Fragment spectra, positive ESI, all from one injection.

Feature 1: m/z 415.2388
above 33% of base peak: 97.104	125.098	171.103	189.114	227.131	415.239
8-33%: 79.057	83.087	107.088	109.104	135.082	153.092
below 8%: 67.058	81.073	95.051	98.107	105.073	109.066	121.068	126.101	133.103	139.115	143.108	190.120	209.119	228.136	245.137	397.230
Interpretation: Best ion formula, uncertain: C21H35O8+. Estimated probability 0.67. Elutes at 4.9 min.
Assigned peaks: 79.057 C6H7+ | 83.087 C6H11+ | 97.104 C7H13+ | 125.098 C8H13O+ | 133.103 C10H13+ | 135.082 C9H11O+ | 143.108 C8H15O2+ | 153.092 C9H13O2+ | 171.103 C9H15O3+ | 189.114 C9H17O4+ | 227.131 C12H19O4+ | 245.137 C12H21O5+ | 415.239 precursor

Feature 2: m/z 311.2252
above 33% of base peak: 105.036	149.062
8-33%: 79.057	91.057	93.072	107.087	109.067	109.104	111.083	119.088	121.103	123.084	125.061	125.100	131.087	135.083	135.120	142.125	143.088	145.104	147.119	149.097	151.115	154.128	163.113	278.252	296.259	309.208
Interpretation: Best ion formula, uncertain: C18H31O4+. This scan alone may not settle the call. Estimated probability 0.87. Elutes at 4.9 min.
Assigned peaks: 107.087 C8H11+ | 109.067 C7H9O+ | 119.088 C9H11+ | 121.103 C9H13+ | 125.061 C7H9O2+ | 131.087 C10H11+ | 135.083 C9H11O+ | 143.088 C11H11+ | 145.104 C11H13+ | 147.119 C11H15+ | 149.062 C9H9O2+ | 149.097 C10H13O+ | 163.113 C11H15O+

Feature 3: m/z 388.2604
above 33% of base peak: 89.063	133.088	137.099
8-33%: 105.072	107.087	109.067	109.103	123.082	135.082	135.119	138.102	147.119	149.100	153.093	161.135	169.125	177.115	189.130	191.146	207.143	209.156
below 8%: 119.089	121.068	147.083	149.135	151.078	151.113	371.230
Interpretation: Tentatively Octaethylene glycol, OCCOCCOCCOCCOCCOCCOCCOCCO (C16H34O9, [M+NH4]+). Estimated probability 0.53. Elutes at 2.9 min.
Assigned peaks: 105.072 C8H9+ | 107.087 C8H11+ | 109.067 C7H9O+ | 109.103 C8H13+ | 123.082 C8H11O+ | 133.088 C6H13O3+ | 135.082 C9H11O+ | 135.119 C10H15+ | 137.099 C9H13O+ | 147.083 C10H11O+ | 147.119 C11H15+ | 149.135 C11H17+ | 151.078 C9H11O2+ | 151.113 C10H15O+ | 153.093 C9H13O2+ | 161.135 C12H17+ | 189.130 C13H17O+ | 191.146 C13H19O+ | 209.156 C13H21O2+ | 371.230 C16H35O9+ (loss of NH3)
Structure candidates for C16H34O9 [M+NH4]+, most likely first: Octaethylene glycol, OCCOCCOCCOCCOCCOCCOCCOCCO, p=53% | none of these, p=47%

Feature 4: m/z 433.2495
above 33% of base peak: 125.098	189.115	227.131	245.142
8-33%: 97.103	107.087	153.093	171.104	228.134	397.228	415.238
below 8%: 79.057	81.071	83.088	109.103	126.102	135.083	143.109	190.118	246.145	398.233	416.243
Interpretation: Best ion formula, uncertain: C21H37O9+. Elutes at 4.9 min.
Assigned peaks: 83.088 C6H11+ | 97.103 C7H13+ | 107.087 C8H11+ | 125.098 C8H13O+ | 135.083 C9H11O+ | 143.109 C8H15O2+ | 153.093 C9H13O2+ | 171.104 C9H15O3+ | 189.115 C9H17O4+ | 227.131 C12H19O4+ | 245.142 C12H21O5+ | 397.228 C21H33O7+ (loss of 2 H2O) | 415.238 C21H35O8+ (loss of H2O)

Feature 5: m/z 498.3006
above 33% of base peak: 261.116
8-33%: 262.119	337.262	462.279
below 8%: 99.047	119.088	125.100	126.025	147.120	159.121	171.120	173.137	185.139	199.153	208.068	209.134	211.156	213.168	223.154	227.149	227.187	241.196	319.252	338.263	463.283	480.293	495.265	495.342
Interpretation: Best ion formula, uncertain: C27H45O6S+. The selected precursor is its M+1 isotope peak. Estimated probability 0.75. Elutes at 4.5 min.

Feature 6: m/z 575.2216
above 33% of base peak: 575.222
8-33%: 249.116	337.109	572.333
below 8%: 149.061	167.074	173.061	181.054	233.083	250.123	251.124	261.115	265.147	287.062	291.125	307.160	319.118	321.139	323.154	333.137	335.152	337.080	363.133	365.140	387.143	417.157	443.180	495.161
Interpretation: Best ion formula, uncertain: C31H36NaO9+. This scan alone may not settle the call. Estimated probability 0.63. Elutes at 3.3 min.
Assigned peaks: 149.061 C9H9O2+ | 173.061 C11H9O2+ | 233.083 C13H13O4+ | 249.116 C14H17O4+ | 261.115 C15H17O4+ | 265.147 C15H21O4+ | 321.139 C17H21O6+ | 323.154 C17H23O6+ | 333.137 C18H21O6+ | 443.180 C26H28NaO5+ | 495.161 C25H28NaO9+ (loss of C6H8) | 575.222 precursor

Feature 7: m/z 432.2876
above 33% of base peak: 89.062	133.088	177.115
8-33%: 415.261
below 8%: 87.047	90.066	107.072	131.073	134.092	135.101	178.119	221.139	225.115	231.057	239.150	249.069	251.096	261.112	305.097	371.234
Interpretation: Best ion formula, uncertain: C24H38N3O4+. This scan alone may not settle the call. Estimated probability 0.74. Elutes at 3.0 min.
Assigned peaks: 415.261 C24H35N2O4+ (loss of NH3)

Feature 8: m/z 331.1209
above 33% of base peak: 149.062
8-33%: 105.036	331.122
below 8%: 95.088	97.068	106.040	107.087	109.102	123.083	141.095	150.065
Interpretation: Best ion formula, uncertain: C18H19O6+. This scan alone may not settle the call. Estimated probability 0.71. Elutes at 4.8 min.
Assigned peaks: 105.036 C7H5O+ | 149.062 C9H9O2+ | 331.122 precursor

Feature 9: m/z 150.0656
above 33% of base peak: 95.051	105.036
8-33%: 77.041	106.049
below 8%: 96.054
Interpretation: Best ion formula, uncertain: C7H8N3O+. This scan alone may not settle the call. Much of the strong signal is not assigned to this ion. Elutes at 2.7 min.

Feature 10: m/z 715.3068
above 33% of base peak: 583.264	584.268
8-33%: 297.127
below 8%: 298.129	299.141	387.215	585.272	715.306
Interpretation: C38H43N4O10+; most likely C38H42N4O10 as [M+H]+. No structure assigned. Class: Tetrapyrroles and derivatives. Estimated probability 0.90. Elutes at 5.0 min.

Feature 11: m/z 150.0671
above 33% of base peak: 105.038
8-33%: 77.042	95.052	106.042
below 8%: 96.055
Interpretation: Best ion formula, uncertain: C7H8N3O+. This scan alone may not settle the call. Much of the strong signal is not assigned to this ion. Elutes at 3.7 min.

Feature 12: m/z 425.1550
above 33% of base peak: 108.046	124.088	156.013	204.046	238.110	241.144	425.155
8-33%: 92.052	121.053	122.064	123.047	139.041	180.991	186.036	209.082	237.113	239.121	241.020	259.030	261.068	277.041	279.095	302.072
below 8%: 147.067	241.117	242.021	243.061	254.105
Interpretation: Best ion formula, uncertain: C18H25N4O6S+. This scan alone may not settle the call. Estimated probability 0.66. Elutes at 2.7 min.
Assigned peaks: 92.052 C3H10NS+ | 108.046 C6H6NO+ | 122.064 C4H12NOS+ | 123.047 C4H11O2S+ | 124.088 C6H10N3+ | 156.013 C6H6NO2S+ | 259.030 C10H11O6S+ | 277.041 C11H9N4O3S+ | 302.072 C12H16NO6S+ | 425.155 precursor

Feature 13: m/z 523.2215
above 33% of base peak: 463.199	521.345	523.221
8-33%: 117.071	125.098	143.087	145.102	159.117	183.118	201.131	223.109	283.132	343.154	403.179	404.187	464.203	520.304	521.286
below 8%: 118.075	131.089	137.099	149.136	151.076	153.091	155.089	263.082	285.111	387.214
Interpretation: Best ion formula, uncertain: C24H36NaO11+. This scan alone may not settle the call. Estimated probability 0.73. Elutes at 5.0 min.
Assigned peaks: 117.071 C9H9+ | 125.098 C8H13O+ | 137.099 C9H13O+ | 143.087 C11H11+ | 145.102 C11H13+ | 151.076 C9H11O2+ | 183.118 C14H15+ | 201.131 C14H17O+ | 223.109 C14H16NaO+ | 343.154 C18H24NaO5+ | 387.214 C21H32NaO5+ | 523.221 precursor

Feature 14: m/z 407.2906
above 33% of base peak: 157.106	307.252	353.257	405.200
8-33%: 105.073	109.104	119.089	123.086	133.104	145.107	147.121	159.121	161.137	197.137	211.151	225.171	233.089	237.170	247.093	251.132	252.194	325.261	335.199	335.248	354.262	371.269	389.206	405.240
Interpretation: Best ion formula, uncertain: C23H39N2O4+. Elutes at 4.2 min.

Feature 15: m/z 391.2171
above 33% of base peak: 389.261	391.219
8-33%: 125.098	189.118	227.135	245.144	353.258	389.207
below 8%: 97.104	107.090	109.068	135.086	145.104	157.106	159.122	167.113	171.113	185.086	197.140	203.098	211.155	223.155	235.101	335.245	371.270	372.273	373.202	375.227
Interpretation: Best ion formula, uncertain: C22H31O6+. This scan alone may not settle the call. Much of the strong signal is not assigned to this ion. Elutes at 4.2 min.

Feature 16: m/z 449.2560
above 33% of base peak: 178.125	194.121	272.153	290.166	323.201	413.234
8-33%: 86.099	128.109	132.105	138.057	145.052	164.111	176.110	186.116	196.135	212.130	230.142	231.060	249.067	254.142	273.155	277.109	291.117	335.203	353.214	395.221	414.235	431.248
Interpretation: C20H37N2O9+; most likely C20H36N2O9 as [M+H]+. No structure assigned. This scan alone may not settle the call. Estimated probability 0.75. Elutes at 3.0 min.
Assigned peaks: 86.099 C5H12N+ | 128.109 C7H14NO+ | 138.057 C7H8NO2+ | 145.052 C6H9O4+ | 176.110 C11H14NO+ | 178.125 C11H16NO+ | 194.121 C11H16NO2+ | 196.135 C11H18NO2+ | 212.130 C11H18NO3+ | 254.142 C13H20NO4+ | 272.153 C13H22NO5+ | 323.201 C17H27N2O4+ | 395.221 C20H31N2O6+ (loss of 3 H2O) | 413.234 C20H33N2O7+ (loss of 2 H2O)

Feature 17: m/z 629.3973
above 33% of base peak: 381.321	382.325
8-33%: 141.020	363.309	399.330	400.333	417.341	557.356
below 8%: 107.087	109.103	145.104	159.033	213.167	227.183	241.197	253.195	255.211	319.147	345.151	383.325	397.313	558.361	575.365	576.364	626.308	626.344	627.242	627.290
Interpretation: C33H57O11+; most likely C33H56O11 as [M+H]+. No structure assigned. Elutes at 5.0 min.

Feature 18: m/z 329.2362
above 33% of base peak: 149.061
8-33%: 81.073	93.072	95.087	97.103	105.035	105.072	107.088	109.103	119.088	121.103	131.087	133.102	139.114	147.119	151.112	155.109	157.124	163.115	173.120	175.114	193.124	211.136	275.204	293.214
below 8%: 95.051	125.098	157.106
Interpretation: Tentatively the lipid FA 18:2;O3 (C18H32O5, [M+H]+). Estimated probability 0.58. Elutes at 5.0 min.
Assigned peaks: 93.072 C7H9+ | 95.051 C6H7O+ | 95.087 C7H11+ | 97.103 C7H13+ | 105.035 C7H5O+ | 105.072 C8H9+ | 107.088 C8H11+ | 109.103 C8H13+ | 119.088 C9H11+ | 121.103 C9H13+ | 125.098 C8H13O+ | 131.087 C10H11+ | 133.102 C10H13+ | 139.114 C9H15O+ | 147.119 C11H15+ | 149.061 C9H9O2+ | 151.112 C10H15O+ | 155.109 C9H15O2+ | 157.124 C9H17O2+ | 173.120 C9H17O3+ | 175.114 C12H15O+ | 211.136 C12H19O3+ | 275.204 C18H27O2+ (loss of 3 H2O) | 293.214 C18H29O3+ (loss of 2 H2O)

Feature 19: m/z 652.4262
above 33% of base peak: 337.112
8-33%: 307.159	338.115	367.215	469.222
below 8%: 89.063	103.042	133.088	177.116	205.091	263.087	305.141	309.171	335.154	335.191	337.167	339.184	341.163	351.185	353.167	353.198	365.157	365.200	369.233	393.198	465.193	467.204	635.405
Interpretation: Best ion formula, uncertain: C32H62NO12+. This spectrum alone may not be enough to confirm it. Estimated probability 0.68. Elutes at 3.5 min.
Assigned peaks: 133.088 C6H13O3+ | 337.167 C18H25O6+
Structure candidates for C32H58O12 [M+NH4]+, most likely first: CC(C)(C)c1ccc(OCCOCCOCCOCCOCCOCCOCCOCCOCCOCCOCCO)cc1 (in silico), p=14% | none of these, p=86%

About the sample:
Sample origin: Homo sapiens
Acquired on: maXis
Preparation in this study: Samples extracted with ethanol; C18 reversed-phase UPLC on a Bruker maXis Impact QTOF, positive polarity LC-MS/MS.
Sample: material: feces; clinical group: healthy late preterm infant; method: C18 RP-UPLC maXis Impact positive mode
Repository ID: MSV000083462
